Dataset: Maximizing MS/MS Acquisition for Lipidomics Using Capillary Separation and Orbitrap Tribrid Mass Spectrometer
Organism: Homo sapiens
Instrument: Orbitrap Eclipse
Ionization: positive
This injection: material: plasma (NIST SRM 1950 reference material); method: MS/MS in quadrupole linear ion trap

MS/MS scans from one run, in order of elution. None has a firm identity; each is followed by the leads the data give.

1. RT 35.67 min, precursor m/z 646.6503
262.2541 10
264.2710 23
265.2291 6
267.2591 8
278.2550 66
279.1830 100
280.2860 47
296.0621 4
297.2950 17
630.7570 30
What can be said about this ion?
Best ion formula, uncertain: C43H84NO2+. Much of the strong signal is not assigned to this ion.

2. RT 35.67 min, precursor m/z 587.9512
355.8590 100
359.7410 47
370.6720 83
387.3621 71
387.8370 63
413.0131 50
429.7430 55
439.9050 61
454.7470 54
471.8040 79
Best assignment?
Reads as inorganic or metal-containing ion. Confidence 0.65.

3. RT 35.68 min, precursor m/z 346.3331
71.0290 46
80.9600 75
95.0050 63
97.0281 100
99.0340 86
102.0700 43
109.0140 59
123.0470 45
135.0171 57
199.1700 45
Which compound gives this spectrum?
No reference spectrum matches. No formula scored well.

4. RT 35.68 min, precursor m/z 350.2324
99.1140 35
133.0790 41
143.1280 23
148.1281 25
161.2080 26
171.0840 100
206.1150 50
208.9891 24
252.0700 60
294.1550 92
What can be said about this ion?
Best ion formula, uncertain: C20H32NO4+. Much of the strong signal is not assigned to this ion.

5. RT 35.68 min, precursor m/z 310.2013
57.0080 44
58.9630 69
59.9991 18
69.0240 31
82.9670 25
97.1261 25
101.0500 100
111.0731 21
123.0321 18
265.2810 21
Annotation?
Best ion formula, uncertain: C17H28NO4+. Much of the strong signal is not assigned to this ion.

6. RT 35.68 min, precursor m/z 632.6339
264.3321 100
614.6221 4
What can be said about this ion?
Composition C42H82NO2+; not identified further. This scan alone may not settle the call. Much of the strong signal is not assigned to this ion.

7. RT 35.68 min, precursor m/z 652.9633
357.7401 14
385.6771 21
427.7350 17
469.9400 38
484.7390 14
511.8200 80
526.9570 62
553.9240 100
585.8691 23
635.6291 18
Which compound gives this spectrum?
Reads as inorganic or metal-containing ion. Confidence 0.65.

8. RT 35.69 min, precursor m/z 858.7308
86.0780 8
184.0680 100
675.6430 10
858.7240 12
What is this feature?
Best ion formula, uncertain: C50H101NO7P+. Much of the strong signal is not assigned to this ion.
